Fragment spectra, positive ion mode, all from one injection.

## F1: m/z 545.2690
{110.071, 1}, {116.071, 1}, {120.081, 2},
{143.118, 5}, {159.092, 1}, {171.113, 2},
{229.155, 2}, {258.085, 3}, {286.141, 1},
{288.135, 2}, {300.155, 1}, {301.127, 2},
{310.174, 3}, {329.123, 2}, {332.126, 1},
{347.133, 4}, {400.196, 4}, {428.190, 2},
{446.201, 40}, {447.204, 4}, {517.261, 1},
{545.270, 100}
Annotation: Tentative composition C24H38N6NaO7+. Estimated probability 0.68. Elutes at 3.4 min.
Ranked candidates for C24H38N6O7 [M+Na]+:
CC(N)C(=O)NC(C)C(=O)NC(Cc1ccc(O)cc1)C(=O)NC(C)C(=O)NC(CCCCN)C(=O)O (0.15)
something else (0.85)
Assigned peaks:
120.081 C8H10N+
143.118 C7H15N2O+
171.113 C8H15N2O2+
258.085 C11H13N3NaO3+
288.135 C15H18N3O3+
310.174 C13H25N3NaO4+
347.133 C14H20N4NaO5+
400.196 C18H27N5NaO4+
428.190 C19H27N5NaO5+
446.201 C19H29N5NaO6+ (C5H9NO lost)
545.270 C24H38N6NaO7+ (precursor)

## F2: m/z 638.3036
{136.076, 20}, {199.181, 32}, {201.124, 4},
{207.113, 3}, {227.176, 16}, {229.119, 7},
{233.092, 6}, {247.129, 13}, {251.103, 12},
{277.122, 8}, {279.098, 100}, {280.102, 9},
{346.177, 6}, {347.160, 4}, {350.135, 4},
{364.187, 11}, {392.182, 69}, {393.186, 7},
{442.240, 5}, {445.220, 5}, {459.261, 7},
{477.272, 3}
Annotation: Tentative composition C29H44N5O11+. This scan alone may not settle the call. Estimated probability 0.66. Elutes at 2.8 min.
Assigned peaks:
136.076 C8H10NO+
199.181 C11H23N2O+
227.176 C12H23N2O2+
229.119 C10H17N2O4+
233.092 C12H13N2O3+
247.129 C10H19N2O5+
251.103 C12H15N2O4+
277.122 C19H17O2+
279.098 C13H15N2O5+
346.177 C18H24N3O4+
350.135 C16H20N3O6+
364.187 C18H26N3O5+
392.182 C19H26N3O6+
442.240 C17H36N3O10+
445.220 C20H33N2O9+

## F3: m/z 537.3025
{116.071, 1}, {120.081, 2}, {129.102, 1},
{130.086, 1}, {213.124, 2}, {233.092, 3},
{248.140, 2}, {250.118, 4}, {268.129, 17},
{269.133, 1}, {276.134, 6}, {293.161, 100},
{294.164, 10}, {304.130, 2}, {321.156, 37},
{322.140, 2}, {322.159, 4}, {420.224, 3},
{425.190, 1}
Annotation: Tentative composition C23H42N6NaO7+. This ion alone may not settle the call. Estimated probability 0.63. Elutes at 3.6 min.
Assigned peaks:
250.118 C12H16N3O3+
268.129 C12H18N3O4+
276.134 C14H18N3O3+
293.161 C14H21N4O3+
321.156 C15H21N4O4+

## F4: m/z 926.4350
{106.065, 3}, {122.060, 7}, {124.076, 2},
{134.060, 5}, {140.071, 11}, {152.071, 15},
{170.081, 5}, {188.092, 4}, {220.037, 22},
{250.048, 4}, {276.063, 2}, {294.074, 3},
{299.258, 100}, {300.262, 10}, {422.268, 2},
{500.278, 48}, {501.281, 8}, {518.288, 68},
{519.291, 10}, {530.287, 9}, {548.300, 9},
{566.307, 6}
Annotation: By mass alone: 170.081 C8H12NO3+, 152.071 C8H10NO2+, 140.071 C7H10NO2+, 122.060 C7H8NO+. Elutes at 6.4 min.

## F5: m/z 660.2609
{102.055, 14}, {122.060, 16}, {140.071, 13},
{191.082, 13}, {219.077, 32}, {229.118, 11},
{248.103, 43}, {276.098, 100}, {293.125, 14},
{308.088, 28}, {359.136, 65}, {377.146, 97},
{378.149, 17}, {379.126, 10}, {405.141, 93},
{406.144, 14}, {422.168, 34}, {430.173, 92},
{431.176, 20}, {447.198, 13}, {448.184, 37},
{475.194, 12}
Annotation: By mass alone: 140.071 C7H10NO2+, 122.060 C7H8NO+, 102.055 C4H8NO2+. Elutes at 2.2 min.

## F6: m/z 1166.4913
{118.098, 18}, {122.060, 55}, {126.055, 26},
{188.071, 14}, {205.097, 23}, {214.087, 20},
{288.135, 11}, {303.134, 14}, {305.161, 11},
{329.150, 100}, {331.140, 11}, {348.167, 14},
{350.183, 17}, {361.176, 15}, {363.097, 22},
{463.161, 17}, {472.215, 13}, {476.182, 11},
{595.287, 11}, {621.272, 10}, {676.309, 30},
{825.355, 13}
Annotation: By mass alone: 126.055 C6H8NO2+, 122.060 C7H8NO+, 118.098 C4H12N3O+. Elutes at 3.8 min.

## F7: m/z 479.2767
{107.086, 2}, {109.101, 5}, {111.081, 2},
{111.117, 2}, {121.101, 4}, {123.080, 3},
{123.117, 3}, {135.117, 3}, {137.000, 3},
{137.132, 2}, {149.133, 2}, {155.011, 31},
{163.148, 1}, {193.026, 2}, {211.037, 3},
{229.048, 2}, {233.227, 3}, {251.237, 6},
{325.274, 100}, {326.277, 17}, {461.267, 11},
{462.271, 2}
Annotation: A weak lead: LPG 17:1, C23H45O9P, [M+H-H2O]+. Estimated probability 0.56. Elutes at 7.5 min.
Assigned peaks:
109.101 C8H13+
121.101 C9H13+
155.011 C3H8O5P+
251.237 C17H31O+
325.274 C20H37O3+
461.267 C23H42O7P+ (H2O lost)

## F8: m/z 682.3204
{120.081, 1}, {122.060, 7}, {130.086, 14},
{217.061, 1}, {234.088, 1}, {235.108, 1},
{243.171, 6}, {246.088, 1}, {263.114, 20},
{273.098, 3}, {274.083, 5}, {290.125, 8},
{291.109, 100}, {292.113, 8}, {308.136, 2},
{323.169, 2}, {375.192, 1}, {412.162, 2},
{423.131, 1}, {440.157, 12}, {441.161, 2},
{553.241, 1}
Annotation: By mass alone: 130.086 C6H12NO2+, 122.060 C7H8NO+. Elutes at 3.8 min.

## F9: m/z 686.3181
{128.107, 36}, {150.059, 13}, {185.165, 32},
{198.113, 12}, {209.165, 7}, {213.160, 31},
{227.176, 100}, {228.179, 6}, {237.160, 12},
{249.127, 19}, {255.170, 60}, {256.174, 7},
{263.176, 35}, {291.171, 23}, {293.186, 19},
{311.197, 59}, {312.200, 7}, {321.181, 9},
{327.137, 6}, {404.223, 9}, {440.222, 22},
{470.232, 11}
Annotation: By mass alone: 128.107 C7H14NO+. Elutes at 3.0 min.

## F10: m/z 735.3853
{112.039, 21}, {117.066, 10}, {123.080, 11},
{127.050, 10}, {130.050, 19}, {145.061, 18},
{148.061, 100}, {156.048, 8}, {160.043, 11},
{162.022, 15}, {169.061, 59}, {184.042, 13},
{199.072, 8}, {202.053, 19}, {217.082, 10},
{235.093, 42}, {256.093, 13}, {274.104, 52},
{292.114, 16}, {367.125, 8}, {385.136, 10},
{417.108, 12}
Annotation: By mass alone: 169.061 C7H9N2O3+, 148.061 C5H10NO4+, 145.061 C5H9N2O3+, 130.050 C5H8NO3+, 127.050 C5H7N2O2+, 123.080 C8H11O+, 117.066 C4H9N2O2+, 112.039 C5H6NO2+. Elutes at 7.4 min.

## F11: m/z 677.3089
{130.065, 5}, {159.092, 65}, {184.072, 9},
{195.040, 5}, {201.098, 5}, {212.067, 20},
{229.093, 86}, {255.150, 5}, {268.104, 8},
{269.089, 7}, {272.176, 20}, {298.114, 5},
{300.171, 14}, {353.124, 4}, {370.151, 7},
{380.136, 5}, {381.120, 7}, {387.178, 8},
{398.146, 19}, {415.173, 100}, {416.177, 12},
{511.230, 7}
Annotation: Tentative composition C38H41N6O6+. Estimated probability 0.60. Elutes at 3.5 min.
Assigned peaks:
130.065 C9H8N+
159.092 C10H11N2+
184.072 C7H10N3O3+
195.040 C8H7N2O4+
201.098 C7H13N4O3+
212.067 C8H10N3O4+
229.093 C8H13N4O4+
255.150 C16H19N2O+
268.104 C10H14N5O4+
269.089 C10H13N4O5+
272.176 C16H22N3O+
298.114 C11H16N5O5+
300.171 C17H22N3O2+
370.151 C18H20N5O4+
380.136 C19H18N5O4+
381.120 C19H17N4O5+
387.178 C18H23N6O4+
398.146 C19H20N5O5+
415.173 C19H23N6O5+
511.230 C25H31N6O6+

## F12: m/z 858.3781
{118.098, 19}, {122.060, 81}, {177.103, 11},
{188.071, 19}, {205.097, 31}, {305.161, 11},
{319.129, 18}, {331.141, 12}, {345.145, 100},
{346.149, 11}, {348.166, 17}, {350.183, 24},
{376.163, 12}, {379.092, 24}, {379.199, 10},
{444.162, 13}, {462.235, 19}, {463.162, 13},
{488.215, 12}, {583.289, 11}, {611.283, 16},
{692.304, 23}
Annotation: By mass alone: 122.060 C7H8NO+, 118.098 C4H12N3O+. Elutes at 3.4 min.

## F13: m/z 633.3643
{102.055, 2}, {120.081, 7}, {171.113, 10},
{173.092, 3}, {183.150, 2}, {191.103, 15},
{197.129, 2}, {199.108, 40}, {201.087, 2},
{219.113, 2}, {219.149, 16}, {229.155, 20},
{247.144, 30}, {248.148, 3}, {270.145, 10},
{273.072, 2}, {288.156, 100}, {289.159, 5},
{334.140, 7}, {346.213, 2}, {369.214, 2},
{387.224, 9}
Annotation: By mass alone: 171.113 C8H15N2O2+, 120.081 C8H10N+. Tentative formulas, best first: C36H49N4O6+, score 0.09. Elutes at 3.0 min.

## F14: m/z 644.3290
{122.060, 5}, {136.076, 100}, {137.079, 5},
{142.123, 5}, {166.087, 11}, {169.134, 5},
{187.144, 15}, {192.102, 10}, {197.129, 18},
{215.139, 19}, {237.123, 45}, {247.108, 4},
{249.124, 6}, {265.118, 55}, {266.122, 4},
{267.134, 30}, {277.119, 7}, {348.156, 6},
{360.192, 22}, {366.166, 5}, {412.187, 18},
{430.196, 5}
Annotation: Ion C32H46N5O9+, likely [M+H]+ of C32H45N5O9; structure open. Estimated probability 0.79. Elutes at 3.2 min.
Ranked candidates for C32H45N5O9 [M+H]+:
CCC(NC(=O)C(NC(=O)C(Cc1ccc(O)cc1)NC(=O)C(CCCCN)NC(=O)c1cc(O)ccc1O)C(C)CC)C(=O)O (0.09)
CCC(NC(=O)C(Cc1ccc(O)cc1)NC(=O)C(NC(=O)C(CCCCN)NC(=O)c1cc(O)ccc1O)C(C)CC)C(=O)O (0.05)
something else (0.86)
Assigned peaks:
122.060 C7H8NO+
136.076 C8H10NO+
142.123 C8H16NO+
166.087 C9H12NO2+
169.134 C9H17N2O+
187.144 C9H19N2O2+
192.102 C11H14NO2+
197.129 C10H17N2O2+
215.139 C10H19N2O3+
237.123 C12H17N2O3+
247.108 C13H15N2O3+
249.124 C13H17N2O3+
265.118 C13H17N2O4+
267.134 C13H19N2O4+
277.119 C14H17N2O4+
348.156 C17H22N3O5+
360.192 C19H26N3O4+
366.166 C17H24N3O6+
412.187 C22H26N3O5+
430.196 C22H28N3O6+

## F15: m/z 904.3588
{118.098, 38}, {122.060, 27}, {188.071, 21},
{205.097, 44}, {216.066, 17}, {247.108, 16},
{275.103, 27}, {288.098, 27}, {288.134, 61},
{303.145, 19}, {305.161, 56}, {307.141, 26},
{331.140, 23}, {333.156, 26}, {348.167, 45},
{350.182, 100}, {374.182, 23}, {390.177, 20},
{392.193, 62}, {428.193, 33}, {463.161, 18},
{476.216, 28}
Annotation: By mass alone: 122.060 C7H8NO+, 118.098 C4H12N3O+. Elutes at 2.7 min.

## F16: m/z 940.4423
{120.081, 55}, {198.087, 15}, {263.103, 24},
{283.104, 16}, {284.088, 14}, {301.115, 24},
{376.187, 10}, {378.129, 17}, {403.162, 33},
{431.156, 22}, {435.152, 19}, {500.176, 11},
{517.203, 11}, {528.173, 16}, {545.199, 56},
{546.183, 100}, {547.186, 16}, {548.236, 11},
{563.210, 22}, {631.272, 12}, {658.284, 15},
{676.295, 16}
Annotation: By mass alone: 120.081 C8H10N+. Elutes at 4.1 min.

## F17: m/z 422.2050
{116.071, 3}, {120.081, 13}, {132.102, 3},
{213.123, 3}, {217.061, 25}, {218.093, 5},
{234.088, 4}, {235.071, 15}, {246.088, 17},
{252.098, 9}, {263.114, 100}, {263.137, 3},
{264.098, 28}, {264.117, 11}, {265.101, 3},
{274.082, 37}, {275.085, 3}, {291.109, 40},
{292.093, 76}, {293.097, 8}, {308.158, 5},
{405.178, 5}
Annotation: By mass alone: 120.081 C8H10N+. Elutes at 3.0 min.

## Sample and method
Species: Streptomyces sp. BK042
Mass spectrometer: Q Exactive
Study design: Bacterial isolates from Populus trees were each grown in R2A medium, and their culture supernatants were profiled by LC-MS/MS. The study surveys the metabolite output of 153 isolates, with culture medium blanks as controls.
Strain: Streptomyces sp. BK042
Method: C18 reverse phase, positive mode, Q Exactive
Extract: methanol-water (1:1)
Material: culture supernatant
Medium: R2A
Title: Populus trees 153 microbial isolates
